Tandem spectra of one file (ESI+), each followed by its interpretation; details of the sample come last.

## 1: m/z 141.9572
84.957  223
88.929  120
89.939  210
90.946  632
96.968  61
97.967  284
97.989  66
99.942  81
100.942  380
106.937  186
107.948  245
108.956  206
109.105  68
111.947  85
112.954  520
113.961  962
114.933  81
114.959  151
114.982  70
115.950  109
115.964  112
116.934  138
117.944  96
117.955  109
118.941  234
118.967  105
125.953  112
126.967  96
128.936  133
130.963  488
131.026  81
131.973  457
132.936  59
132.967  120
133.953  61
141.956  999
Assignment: Likely inorganic or metal-containing ion. RT = 804 s

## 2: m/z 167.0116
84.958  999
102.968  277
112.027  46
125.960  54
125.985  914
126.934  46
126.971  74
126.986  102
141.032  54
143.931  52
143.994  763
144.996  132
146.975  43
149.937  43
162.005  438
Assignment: Likely inorganic or metal-containing ion. RT = 809 s

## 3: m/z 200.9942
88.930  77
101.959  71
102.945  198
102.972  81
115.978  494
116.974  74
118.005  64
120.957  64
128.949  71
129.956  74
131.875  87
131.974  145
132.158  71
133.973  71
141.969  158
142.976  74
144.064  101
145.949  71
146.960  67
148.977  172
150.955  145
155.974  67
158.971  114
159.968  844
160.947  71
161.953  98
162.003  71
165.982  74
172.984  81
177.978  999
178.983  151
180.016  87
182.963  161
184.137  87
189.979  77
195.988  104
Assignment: Likely inorganic or metal-containing ion. RT = 810 s

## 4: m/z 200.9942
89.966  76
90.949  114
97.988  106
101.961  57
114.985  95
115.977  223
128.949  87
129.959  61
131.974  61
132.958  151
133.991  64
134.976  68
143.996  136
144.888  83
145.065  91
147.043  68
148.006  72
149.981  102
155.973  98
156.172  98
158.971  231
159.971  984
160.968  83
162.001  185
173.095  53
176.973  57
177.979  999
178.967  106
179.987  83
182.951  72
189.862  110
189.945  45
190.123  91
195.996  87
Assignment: Likely inorganic or metal-containing ion. RT = 811 s

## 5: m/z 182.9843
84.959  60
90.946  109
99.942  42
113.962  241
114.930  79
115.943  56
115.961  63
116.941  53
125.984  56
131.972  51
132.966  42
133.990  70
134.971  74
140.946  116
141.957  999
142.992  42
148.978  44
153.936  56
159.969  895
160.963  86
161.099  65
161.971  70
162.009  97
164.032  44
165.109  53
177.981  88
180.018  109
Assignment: Likely inorganic or metal-containing ion. RT = 821 s

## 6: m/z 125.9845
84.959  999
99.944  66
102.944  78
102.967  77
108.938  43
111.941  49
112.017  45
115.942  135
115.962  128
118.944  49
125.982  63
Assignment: Likely inorganic or metal-containing ion. RT = 808 s

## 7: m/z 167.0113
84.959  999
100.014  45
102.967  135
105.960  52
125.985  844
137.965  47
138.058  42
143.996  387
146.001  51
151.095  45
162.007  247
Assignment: Likely inorganic or metal-containing ion. RT = 810 s

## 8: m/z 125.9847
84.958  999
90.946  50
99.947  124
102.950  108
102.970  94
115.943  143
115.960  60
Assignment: Likely inorganic or metal-containing ion. This scan alone may not settle the call. RT = 809 s

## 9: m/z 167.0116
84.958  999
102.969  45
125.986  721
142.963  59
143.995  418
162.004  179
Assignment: Likely inorganic or metal-containing ion. RT = 811 s

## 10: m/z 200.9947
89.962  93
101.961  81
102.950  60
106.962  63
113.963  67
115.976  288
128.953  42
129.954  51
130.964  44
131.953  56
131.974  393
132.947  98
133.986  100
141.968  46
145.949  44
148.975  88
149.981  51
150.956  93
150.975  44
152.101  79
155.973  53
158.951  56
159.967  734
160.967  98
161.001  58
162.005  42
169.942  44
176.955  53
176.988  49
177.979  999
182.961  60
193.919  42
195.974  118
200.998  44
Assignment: Likely inorganic or metal-containing ion. RT = 808 s

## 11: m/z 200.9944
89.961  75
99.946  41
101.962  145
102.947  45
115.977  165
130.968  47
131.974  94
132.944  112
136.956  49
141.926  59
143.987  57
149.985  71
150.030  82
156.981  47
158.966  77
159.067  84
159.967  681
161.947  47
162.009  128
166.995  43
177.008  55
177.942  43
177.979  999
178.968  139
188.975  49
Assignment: Likely inorganic or metal-containing ion. RT = 809 s

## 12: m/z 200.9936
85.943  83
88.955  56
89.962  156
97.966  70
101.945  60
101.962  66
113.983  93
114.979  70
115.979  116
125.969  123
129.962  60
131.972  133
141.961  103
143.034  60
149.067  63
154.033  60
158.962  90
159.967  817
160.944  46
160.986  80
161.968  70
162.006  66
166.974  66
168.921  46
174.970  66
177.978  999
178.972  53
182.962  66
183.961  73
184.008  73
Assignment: Likely inorganic or metal-containing ion. RT = 812 s

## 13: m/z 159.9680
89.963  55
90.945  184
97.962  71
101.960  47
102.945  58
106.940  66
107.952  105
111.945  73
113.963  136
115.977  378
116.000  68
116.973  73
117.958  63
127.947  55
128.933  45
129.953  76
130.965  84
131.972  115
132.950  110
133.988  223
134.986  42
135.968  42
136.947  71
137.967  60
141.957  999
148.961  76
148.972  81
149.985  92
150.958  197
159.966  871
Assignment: Likely inorganic or metal-containing ion. RT = 804 s

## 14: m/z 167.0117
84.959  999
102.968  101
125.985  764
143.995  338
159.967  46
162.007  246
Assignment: Likely inorganic or metal-containing ion. RT = 807 s

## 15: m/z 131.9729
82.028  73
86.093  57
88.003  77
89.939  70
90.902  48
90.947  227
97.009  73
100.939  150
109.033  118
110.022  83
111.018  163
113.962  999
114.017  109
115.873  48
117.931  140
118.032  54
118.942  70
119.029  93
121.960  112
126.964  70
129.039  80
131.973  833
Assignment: Likely inorganic or metal-containing ion. RT = 804 s

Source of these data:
Acquired on: maXis
Sample metadata: run type: blank; method: maXis
Data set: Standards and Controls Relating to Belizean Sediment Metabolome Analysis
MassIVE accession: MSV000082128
